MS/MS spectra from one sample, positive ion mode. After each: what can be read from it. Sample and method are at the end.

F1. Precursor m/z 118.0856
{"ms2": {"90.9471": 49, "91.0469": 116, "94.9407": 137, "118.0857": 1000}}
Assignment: Best ion formula, uncertain: C5H12NO2+. Eluted at 132 s.

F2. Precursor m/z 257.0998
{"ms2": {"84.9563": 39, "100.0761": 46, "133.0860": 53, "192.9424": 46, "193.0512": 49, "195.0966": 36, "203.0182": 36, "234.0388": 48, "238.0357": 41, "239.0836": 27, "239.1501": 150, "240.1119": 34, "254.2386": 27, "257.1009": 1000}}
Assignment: By mass alone: 133.0860 C6H13O3+, 100.0761 C5H10NO+. No formula scored well. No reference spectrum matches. Eluted at 135 s.

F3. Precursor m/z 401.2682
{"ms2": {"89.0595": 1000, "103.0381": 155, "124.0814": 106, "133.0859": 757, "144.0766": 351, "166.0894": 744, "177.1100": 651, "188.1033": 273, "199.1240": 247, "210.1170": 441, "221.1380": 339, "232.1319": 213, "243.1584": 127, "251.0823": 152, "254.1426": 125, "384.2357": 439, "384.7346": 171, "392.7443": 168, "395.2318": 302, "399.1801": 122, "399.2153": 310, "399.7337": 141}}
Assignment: By mass alone: 133.0859 C6H13O3+, 103.0381 C4H7O3+, 89.0595 C4H9O2+. No formula scored well. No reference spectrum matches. Eluted at 197 s.

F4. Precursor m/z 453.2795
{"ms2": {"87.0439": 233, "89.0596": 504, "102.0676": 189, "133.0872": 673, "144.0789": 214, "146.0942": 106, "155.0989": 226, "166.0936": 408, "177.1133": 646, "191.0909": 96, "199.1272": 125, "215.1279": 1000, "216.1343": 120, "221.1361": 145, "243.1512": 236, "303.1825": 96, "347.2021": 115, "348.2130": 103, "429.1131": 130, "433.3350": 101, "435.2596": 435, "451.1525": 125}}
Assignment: By mass alone: 89.0596 C4H9O2+, 87.0439 C4H7O2+. No formula scored well. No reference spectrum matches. Eluted at 227 s.

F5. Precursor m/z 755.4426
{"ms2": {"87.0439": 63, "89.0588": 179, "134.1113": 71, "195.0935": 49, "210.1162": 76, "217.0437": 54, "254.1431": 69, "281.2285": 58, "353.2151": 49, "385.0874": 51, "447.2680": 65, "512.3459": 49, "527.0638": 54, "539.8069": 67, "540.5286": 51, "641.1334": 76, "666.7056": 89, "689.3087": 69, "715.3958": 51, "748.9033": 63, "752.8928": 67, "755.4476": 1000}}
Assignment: By mass alone: 89.0588 C4H9O2+, 87.0439 C4H7O2+. No formula scored well. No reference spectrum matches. Eluted at 270 s.

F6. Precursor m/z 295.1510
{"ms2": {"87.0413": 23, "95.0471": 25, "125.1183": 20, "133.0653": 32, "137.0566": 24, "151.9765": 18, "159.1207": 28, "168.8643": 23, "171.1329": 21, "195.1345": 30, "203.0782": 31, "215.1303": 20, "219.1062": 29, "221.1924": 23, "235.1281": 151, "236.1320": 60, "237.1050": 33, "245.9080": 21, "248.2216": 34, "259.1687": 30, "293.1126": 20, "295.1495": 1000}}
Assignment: Best ion formula, uncertain: C14H24NaO5+. Eluted at 273 s.

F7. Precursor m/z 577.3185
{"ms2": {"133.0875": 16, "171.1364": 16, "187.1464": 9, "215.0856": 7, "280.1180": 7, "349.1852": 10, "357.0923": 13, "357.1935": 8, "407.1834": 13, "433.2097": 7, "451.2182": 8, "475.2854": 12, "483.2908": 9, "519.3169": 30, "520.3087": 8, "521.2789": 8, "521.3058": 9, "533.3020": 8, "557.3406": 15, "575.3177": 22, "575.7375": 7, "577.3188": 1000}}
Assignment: Best ion formula, uncertain: C26H50NaO12+. Another ion of the same compound would help confirm this. Eluted at 302 s.

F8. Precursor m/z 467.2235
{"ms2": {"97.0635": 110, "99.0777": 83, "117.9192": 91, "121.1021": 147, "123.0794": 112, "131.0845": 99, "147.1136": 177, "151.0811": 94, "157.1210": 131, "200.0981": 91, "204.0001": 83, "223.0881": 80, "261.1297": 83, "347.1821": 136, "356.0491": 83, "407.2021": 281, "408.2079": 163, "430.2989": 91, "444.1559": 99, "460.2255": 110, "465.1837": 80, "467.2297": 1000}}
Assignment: Neutral losses: C2H4O2 to 407.2021. By mass alone: 131.0845 C10H11+. No formula scored well. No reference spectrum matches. Eluted at 320 s.

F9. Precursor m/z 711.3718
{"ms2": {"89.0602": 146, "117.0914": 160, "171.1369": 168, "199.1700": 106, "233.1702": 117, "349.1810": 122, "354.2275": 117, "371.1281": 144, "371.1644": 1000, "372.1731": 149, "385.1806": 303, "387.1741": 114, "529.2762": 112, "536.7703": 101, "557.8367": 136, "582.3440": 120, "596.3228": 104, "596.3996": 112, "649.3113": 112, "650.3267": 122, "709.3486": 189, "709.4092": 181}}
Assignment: By mass alone: 117.0914 C6H13O2+, 89.0602 C4H9O2+. No formula scored well. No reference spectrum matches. Eluted at 343 s.

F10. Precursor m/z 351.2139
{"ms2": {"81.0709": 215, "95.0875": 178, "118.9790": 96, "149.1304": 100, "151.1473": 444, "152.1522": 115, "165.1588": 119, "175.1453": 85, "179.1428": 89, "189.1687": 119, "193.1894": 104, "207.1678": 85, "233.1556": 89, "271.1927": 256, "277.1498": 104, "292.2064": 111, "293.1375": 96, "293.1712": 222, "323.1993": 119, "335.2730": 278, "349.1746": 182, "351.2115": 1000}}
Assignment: Best ion formula, uncertain: C18H32NaO5+. This spectrum alone may not be enough to confirm it. Eluted at 346 s.

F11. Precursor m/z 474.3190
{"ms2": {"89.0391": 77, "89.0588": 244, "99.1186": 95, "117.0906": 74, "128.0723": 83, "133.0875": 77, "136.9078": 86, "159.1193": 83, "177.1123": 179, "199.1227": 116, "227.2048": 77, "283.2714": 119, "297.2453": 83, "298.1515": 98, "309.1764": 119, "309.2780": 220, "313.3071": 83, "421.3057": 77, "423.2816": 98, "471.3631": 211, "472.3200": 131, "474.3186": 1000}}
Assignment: By mass alone: 89.0588 C4H9O2+, 89.0391 C7H5+. No formula scored well. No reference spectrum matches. Eluted at 460 s.

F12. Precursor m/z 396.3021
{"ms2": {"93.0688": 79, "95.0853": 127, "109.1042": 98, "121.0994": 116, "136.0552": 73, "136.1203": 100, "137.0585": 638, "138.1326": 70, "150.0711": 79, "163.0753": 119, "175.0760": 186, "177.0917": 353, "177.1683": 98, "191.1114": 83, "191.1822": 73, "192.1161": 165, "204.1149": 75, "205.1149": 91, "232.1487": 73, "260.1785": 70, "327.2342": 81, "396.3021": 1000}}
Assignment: By mass alone: 95.0853 C7H11+. No formula scored well. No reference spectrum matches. Eluted at 494 s.

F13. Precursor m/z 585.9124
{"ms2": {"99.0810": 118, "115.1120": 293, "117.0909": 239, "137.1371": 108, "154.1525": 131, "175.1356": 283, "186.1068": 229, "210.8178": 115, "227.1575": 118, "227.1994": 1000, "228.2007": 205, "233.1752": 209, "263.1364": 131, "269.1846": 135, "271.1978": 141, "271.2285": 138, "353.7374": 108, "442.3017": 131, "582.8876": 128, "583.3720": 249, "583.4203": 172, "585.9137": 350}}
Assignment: By mass alone: 115.1120 C7H15O+, 99.0810 C6H11O+. No formula scored well. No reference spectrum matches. Eluted at 515 s.

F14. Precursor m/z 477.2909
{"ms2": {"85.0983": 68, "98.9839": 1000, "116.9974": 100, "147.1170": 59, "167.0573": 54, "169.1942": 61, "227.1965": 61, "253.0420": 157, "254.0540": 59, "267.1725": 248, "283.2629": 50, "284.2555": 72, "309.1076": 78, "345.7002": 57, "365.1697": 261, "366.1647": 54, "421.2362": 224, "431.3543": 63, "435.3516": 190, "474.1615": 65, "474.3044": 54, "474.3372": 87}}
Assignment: By mass alone: 169.1942 C12H25+, 147.1170 C11H15+. No formula scored well. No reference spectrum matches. Eluted at 532 s.

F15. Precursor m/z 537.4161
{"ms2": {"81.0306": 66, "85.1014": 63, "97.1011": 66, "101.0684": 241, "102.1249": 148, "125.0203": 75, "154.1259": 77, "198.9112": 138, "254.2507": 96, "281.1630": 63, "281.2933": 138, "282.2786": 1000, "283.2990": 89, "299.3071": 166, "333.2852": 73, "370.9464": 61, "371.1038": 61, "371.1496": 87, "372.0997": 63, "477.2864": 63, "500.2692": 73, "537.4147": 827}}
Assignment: Best ion formula, uncertain: C30H58NaO6+. Another ion of the same compound would help confirm this. Some main peaks are unassigned, so the spectrum may be mixed. Eluted at 557 s.

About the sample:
Source: Homo sapiens
Acquired on: maXis
Study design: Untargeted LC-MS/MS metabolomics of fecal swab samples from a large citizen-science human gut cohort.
Clinical group: unhealthy (not otherwise specified)
Material: feces
Extract: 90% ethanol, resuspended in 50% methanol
Study: AmericanGut3K dataset
Repository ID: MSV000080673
